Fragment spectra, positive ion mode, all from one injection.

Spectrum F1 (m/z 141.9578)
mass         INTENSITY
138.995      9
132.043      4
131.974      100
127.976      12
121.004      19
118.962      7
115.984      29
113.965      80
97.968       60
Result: Reads as inorganic or metal-containing ion. Confidence 0.80. Observed at 42 s.

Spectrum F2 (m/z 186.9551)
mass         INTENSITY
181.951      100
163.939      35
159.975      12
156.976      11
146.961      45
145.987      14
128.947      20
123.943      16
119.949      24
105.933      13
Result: Reads as inorganic or metal-containing ion. Confidence 0.80. Observed at 58 s.

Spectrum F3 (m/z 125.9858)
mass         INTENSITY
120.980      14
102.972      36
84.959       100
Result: Probably not a sample metabolite as such: calcium adduct ion, CaC3H4NO2+. Confidence 0.65. Observed at 69 s.

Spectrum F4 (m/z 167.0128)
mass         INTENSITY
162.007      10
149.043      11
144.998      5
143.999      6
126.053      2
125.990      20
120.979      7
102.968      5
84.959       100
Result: Reads as inorganic or metal-containing ion. Confidence 0.80. Observed at 88 s.

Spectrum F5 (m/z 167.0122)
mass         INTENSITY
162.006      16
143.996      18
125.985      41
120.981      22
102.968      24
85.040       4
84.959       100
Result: Probably not a sample metabolite as such: manganese adduct ion, MnC6H10NO+. Confidence 0.63. Observed at 119 s.

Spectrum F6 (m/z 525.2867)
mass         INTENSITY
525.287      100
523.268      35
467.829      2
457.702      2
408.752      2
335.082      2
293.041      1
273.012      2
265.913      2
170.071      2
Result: Ion formula C22H46NaO12+; adduct and structure open. Another ion of the same compound would help confirm this. Observed at 139 s.

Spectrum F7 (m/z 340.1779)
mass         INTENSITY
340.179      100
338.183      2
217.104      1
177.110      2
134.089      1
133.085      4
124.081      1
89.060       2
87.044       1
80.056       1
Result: Unassigned. Observed at 142 s.

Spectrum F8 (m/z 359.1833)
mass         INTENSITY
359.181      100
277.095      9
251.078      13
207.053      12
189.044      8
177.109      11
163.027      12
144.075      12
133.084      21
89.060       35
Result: Unassigned. Observed at 147 s.

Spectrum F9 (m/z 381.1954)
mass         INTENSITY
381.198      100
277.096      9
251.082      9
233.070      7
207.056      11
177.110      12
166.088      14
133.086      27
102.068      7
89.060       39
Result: No annotation. Observed at 149 s.

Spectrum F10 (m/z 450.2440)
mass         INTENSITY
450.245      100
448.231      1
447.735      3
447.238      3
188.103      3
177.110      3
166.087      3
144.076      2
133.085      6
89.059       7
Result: Unassigned. Observed at 153 s.

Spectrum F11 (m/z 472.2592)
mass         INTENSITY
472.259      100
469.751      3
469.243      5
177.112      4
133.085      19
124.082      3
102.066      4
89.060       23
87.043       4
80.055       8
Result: Unknown. Observed at 155 s.

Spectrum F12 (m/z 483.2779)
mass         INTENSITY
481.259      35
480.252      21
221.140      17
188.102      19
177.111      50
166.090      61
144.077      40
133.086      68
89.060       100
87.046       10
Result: No confident match or formula. Observed at 156 s.

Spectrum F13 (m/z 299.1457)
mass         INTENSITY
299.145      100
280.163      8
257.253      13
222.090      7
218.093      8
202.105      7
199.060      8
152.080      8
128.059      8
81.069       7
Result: Not annotated. Observed at 159 s.

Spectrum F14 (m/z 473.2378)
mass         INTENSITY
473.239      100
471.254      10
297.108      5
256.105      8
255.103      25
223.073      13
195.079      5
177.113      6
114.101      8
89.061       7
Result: Not annotated. Observed at 160 s.

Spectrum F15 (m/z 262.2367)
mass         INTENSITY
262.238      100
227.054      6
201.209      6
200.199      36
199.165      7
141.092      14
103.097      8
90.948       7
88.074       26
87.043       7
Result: Ion formula C14H32NO3+; adduct and structure open. A better scan would help confirm this. Observed at 160 s.

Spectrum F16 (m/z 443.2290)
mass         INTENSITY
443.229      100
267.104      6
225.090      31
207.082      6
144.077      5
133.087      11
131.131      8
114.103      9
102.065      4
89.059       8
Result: No annotation. Observed at 162 s.

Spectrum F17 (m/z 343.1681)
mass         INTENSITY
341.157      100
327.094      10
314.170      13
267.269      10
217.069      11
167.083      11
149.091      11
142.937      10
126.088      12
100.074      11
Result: Not annotated. Observed at 164 s.

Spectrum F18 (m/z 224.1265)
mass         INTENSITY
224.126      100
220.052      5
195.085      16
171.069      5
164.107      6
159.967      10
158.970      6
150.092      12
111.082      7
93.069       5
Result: Unassigned. Observed at 166 s.

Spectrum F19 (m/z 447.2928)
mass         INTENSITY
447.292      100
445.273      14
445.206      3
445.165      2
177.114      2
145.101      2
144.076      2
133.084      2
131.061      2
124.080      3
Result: Tentative composition C21H44NaO8+. Another ion of the same compound would help confirm this. Observed at 170 s.

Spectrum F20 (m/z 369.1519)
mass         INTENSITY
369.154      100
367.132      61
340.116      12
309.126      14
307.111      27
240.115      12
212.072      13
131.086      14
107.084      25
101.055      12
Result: Unknown. Observed at 173 s.

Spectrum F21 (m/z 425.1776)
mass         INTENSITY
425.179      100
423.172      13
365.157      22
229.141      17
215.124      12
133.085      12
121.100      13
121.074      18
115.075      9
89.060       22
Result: Tentative composition C19H30NaO9+. Confidence 0.59. Observed at 173 s.
Assigned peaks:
89.060 C4H9O2+
115.075 C6H11O2+
121.100 C9H13+
133.085 C6H13O3+
215.124 C9H20NaO4+
229.141 C10H22NaO4+
365.157 C17H26NaO7+ loss of C2H4O2
425.179 C19H30NaO9+ (precursor)

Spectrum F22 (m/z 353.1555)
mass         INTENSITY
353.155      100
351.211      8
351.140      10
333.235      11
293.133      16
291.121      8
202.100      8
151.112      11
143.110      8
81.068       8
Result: Tentative composition C16H26NaO7+. A better scan would help confirm this. Observed at 174 s.

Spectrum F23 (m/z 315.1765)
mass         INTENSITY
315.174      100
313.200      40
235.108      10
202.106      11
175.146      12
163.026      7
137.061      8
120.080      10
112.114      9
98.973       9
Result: Unassigned. Observed at 174 s.

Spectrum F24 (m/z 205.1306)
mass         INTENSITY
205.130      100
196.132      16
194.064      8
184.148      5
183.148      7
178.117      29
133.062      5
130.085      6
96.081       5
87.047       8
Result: Ion formula C10H18N2NaO+; adduct and structure open. Another ion of the same compound would help confirm this. Observed at 187 s.

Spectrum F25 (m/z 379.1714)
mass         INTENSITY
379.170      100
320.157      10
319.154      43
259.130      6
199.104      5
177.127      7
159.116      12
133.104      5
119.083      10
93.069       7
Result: Likely formula C18H28O7 ([M+Na]+, ion C18H28NaO7+). A better scan would help confirm this. Confidence 0.92. Observed at 187 s.
Assigned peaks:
93.069 C7H9+
159.116 C12H15+
177.127 C12H17O+
259.130 C14H20NaO3+
319.154 C18H23O5+ loss of H5NaO2
379.170 C18H28NaO7+ (precursor)

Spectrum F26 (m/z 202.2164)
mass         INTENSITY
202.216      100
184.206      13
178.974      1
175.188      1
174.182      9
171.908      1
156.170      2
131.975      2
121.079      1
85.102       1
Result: Tentative composition C12H28NO+. Confidence 0.89. Observed at 192 s.
Assigned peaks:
184.206 C12H26N+ loss of H2O
202.216 C12H28NO+ (precursor)
Chance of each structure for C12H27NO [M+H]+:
12-aminododecan-1-ol, NCCCCCCCCCCCCO, p=0.11
1-aminododecan-2-ol, CCCCCCCCCCC(O)CN, p=0.07
other, p=0.82

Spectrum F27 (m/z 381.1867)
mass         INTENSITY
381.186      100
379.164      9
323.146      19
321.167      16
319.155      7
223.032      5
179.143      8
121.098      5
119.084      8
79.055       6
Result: Ion formula C18H30NaO7+; adduct and structure open. A better scan would help confirm this. Observed at 196 s.

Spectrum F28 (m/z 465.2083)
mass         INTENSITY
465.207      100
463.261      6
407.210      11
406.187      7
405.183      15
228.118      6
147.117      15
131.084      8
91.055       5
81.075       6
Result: Ion formula C22H34NaO9+; adduct and structure open. A better scan would help confirm this. Observed at 196 s.

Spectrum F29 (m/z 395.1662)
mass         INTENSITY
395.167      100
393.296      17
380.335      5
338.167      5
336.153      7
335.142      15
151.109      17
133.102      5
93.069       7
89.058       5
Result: Tentative composition C18H28NaO8+. A better scan would help confirm this. Observed at 197 s.

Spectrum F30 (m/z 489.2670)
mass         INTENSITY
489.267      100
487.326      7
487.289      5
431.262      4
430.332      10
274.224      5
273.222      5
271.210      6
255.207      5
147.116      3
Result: Ion formula C22H42NaO10+; adduct and structure open. A better scan would help confirm this. Observed at 206 s.

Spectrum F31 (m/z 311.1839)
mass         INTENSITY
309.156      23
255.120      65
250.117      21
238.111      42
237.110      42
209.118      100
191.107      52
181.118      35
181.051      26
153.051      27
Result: Tentative composition C17H27O5+. A better scan would help confirm this. Much of the strong signal is not assigned to this ion. Observed at 208 s.

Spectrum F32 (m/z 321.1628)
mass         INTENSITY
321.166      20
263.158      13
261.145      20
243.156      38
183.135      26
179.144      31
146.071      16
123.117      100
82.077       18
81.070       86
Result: No confident match or formula. Observed at 210 s.

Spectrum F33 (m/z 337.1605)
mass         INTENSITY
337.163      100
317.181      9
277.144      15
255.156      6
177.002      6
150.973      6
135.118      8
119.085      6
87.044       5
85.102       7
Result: Unknown. Observed at 212 s.

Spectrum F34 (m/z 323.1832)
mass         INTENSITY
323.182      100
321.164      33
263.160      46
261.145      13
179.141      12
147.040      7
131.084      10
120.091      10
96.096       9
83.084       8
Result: Tentative composition C16H28NaO5+. Observed at 212 s.

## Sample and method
Source: Homo sapiens
Acquired on: maXis
Study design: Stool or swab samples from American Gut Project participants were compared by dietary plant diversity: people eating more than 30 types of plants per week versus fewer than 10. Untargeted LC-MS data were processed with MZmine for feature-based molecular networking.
Sample: treatment: diet with fewer than 10 types of plants; method: maXis QTOF LC-MS
Project: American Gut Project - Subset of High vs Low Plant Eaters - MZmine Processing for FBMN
Tags: Metabolomics, Feature Based Molecular Networking
